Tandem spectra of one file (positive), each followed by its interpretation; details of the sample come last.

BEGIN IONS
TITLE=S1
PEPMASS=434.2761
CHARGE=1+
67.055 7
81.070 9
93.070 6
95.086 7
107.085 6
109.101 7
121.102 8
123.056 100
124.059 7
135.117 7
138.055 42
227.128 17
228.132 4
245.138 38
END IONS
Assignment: Ion formula probably C21H40NO8+. A better scan would help confirm this. Retention time: 254 s.

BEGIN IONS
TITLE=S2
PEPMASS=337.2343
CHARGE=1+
69.071 5 C5H9+
81.070 7 C6H9+
83.086 4 C6H11+
107.086 7 C8H11+
135.116 5 C10H15+
147.118 5 C11H15+
210.022 5
232.928 4
247.136 7
256.140 6
295.165 19
306.173 20
319.225 25 C18H32NaO3+ (loss of H2O)
337.236 100 C18H34NaO4+ (precursor)
END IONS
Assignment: Ion C18H34NaO4+, likely [M+Na]+ of C18H34O4; structure open. A better scan would help confirm this. Retention time: 255 s.

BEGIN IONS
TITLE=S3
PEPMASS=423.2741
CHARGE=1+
81.070 43 C6H9+
93.070 47 C7H9+
95.086 100 C7H11+
105.070 36 C8H9+
109.101 43 C8H13+
114.091 50
121.101 47 C9H13+
131.118 40
135.117 39 C10H15+
147.117 43 C11H15+
371.259 36
389.268 45
405.264 93 C24H37O5+ (loss of H2O)
405.313 43
END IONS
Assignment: Ion C24H39O6+, likely [M+H]+ of C24H38O6; structure open. Retention time: 255 s.

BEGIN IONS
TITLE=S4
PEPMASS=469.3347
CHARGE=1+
81.070 40 C6H9+
93.070 30 C7H9+
95.086 54 C7H11+
107.086 38 C8H11+
109.101 32 C8H13+
119.086 29 C9H11+
121.101 24 C9H13+
140.068 100
145.101 24 C11H13+
159.117 37 C12H15+
161.133 34 C12H17+
175.149 25 C13H19+
187.148 28 C14H19+
201.165 26 C15H21+
END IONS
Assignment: Composition C30H45O4+; not identified further. A better scan would help confirm this. Retention time: 255 s.

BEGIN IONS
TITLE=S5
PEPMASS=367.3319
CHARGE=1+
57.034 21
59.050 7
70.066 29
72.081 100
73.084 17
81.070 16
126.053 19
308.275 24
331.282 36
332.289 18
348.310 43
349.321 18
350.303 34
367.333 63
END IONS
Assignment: Ion C22H43N2O2+, likely [M+H]+ of C22H42N2O2; structure open. Retention time: 255 s.

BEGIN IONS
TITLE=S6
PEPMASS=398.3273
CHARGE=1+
69.070 7 C5H9+
70.066 13 C4H8N+
71.086 10 C5H11+
81.070 10 C6H9+
86.097 12 C5H12N+
95.086 12 C7H11+
102.091 18 C5H12NO+
107.086 7 C8H11+
109.101 9 C8H13+
121.101 8 C9H13+
149.133 11 C11H17+
361.286 7
381.350 26
398.327 100 C23H44NO4+ (precursor)
END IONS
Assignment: Composition C23H44NO4+; not identified further. A better scan would help confirm this. Retention time: 257 s.

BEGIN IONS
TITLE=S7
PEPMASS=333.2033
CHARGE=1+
67.055 4 C5H7+
81.070 6 C6H9+
93.070 3 C7H9+
95.086 7 C7H11+
105.034 3 C7H5O+
109.101 4 C8H13+
135.117 3 C10H15+
147.117 3 C11H15+
149.060 36 C9H9O2+
150.063 5
279.232 7
310.677 8
311.179 5
333.204 100 C18H30NaO4+ (precursor)
END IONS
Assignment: Ion C18H30NaO4+, likely [M+Na]+ of C18H30O4; structure open. Retention time: 258 s.

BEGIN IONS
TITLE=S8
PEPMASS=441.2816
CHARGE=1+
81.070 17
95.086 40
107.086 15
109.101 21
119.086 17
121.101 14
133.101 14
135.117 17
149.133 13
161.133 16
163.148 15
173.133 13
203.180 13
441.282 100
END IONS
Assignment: Small ions: 173.133 C13H17+, 163.148 C12H19+, 161.133 C12H17+, 149.133 C11H17+, 135.117 C10H15+, 133.101 C10H13+, 121.101 C9H13+, 119.086 C9H11+, 109.101 C8H13+, 107.086 C8H11+, 95.086 C7H11+, 81.070 C6H9+. Ranked ion formulas (unconfirmed): C31H37O2+, score 0.16. Retention time: 258 s.

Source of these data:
Organism or sample type: Mus musculus
Instrument: Q Exactive
This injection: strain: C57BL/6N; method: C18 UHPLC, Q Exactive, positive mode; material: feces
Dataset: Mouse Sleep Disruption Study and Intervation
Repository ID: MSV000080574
